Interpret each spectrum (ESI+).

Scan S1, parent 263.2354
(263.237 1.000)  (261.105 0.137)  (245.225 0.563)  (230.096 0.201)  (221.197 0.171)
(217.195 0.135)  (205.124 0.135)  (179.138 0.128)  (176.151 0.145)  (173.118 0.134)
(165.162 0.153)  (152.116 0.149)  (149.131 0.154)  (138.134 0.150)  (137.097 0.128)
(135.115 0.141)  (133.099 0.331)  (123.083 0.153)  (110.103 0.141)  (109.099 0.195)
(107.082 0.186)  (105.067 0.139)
Losses from the precursor: H2O to 245.225. Ion formula probably C18H31O+. Much of the strong signal is not assigned to this ion. Retention 6.4 min.

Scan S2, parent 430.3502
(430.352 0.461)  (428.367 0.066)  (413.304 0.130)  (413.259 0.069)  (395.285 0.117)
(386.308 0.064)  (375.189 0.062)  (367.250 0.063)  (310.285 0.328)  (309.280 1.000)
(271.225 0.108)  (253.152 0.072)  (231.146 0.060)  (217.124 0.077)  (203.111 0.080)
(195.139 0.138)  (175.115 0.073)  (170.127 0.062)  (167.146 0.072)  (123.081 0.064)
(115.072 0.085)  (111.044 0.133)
Small ions: 123.081 C8H11O+. Tentative formulas, best first: C24H48NO5+ 0.29. Retention 6.5 min.

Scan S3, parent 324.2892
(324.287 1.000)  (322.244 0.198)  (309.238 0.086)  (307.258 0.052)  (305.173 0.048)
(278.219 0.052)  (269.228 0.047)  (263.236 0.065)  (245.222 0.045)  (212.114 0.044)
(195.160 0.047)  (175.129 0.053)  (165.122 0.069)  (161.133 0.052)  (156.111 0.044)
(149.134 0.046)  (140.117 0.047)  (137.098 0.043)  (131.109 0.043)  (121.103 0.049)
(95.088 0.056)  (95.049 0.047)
Ion formula probably C20H38NO2+. Retention 6.8 min.

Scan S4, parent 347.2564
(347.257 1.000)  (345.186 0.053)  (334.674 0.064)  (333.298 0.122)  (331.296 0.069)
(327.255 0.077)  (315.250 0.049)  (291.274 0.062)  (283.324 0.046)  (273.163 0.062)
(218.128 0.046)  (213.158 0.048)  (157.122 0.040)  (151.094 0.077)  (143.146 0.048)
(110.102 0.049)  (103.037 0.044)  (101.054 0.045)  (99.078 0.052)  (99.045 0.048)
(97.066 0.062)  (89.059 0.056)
Ion formula probably C20H36NaO3+. Another ion of the same compound would help confirm this. Retention 7.2 min.

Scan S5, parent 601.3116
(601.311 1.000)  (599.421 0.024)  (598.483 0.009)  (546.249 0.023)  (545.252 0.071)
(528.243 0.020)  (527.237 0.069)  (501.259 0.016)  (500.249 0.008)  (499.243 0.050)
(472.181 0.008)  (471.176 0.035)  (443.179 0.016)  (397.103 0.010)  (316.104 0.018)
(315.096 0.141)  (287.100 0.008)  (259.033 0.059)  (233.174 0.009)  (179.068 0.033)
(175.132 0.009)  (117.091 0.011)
Likely formula C28H51O10P ([M+Na]+, ion C28H51NaO10P+). Estimated probability 0.82. Retention 7.7 min.

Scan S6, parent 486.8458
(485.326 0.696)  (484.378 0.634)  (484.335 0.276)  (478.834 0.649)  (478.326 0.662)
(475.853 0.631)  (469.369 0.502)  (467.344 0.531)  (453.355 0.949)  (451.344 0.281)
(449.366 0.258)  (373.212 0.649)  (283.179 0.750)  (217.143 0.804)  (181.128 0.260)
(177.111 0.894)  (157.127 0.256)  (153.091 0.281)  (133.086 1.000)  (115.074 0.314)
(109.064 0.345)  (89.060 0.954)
Small ions: 89.060 C4H9O2+. Often a marker: 89.060 (polyethylene glycol unit); isomers are possible. Retention 7.7 min.

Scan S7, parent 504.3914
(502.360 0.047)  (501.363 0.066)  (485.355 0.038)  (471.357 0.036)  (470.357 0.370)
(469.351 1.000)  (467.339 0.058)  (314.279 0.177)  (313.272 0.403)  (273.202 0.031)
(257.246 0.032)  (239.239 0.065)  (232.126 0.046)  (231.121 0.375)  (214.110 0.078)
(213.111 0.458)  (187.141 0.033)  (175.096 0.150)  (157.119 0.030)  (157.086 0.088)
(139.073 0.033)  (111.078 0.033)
Losses from the precursor: H2O + NH3 to 469.351. Likely formula C27H50O7 ([M+NH4]+, ion C27H54NO7+). Likely class: Glycerolipids. Estimated probability 0.95. Retention 7.9 min.

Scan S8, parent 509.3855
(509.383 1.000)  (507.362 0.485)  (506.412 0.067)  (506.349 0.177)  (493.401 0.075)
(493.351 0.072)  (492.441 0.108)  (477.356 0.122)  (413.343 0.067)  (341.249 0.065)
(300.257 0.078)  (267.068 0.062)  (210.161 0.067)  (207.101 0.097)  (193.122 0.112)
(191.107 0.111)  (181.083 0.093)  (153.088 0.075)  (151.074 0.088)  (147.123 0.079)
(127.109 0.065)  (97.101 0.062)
Losses from the precursor: CH4O to 477.356. Small ions: 147.123 C5H15N4O+, 97.101 C7H13+. Retention 8.2 min.

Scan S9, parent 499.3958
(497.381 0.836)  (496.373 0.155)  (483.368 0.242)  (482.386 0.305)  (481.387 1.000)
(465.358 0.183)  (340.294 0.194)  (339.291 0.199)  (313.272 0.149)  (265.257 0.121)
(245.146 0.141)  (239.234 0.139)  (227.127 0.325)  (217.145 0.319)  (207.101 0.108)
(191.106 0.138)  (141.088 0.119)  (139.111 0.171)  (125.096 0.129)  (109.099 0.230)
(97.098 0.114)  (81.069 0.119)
Losses from the precursor: H2O to 481.387. Retention 8.3 min.

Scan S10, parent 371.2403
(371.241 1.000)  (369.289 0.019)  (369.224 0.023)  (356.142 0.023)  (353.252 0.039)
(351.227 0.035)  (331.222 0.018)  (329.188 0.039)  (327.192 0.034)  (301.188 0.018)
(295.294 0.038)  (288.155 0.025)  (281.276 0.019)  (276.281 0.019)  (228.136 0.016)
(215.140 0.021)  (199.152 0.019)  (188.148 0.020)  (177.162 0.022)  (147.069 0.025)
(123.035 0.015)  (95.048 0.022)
Ion formula probably C18H36NaO6+. This scan alone may not settle the call. Retention 8.5 min.

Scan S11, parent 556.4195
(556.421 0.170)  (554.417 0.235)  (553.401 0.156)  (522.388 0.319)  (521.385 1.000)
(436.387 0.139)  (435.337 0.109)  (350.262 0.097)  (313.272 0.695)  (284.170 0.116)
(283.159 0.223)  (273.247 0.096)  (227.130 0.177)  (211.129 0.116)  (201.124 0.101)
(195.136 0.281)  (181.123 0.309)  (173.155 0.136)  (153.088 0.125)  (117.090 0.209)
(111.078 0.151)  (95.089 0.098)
Losses from the precursor: H2O + NH3 to 521.385. Retention 8.5 min.

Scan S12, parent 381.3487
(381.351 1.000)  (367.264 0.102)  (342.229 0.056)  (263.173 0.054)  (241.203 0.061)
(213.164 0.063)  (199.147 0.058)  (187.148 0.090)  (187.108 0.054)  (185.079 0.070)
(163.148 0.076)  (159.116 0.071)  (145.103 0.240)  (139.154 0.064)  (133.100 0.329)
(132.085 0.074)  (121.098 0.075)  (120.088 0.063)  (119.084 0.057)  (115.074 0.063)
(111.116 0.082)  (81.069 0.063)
Small ions: 163.148 C12H19+, 159.116 C12H15+, 111.116 C8H15+, 81.069 C6H9+. Retention 8.5 min.

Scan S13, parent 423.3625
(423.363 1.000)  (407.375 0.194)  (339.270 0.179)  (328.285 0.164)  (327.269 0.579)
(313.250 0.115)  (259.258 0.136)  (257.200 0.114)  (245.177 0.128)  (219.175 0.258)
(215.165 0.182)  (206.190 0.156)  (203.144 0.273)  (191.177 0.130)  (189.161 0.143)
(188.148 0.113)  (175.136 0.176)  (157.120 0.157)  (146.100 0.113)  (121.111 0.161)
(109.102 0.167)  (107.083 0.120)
Ion formula probably C30H47O+. Retention 8.7 min.

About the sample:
Source given for the study: Homo sapiens
MS platform: maXis
Study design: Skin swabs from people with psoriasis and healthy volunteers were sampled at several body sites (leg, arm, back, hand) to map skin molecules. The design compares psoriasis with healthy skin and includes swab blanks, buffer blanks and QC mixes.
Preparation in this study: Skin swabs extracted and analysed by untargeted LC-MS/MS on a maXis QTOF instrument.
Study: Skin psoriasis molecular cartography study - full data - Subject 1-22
Tags: Skin, Psoriasis
MassIVE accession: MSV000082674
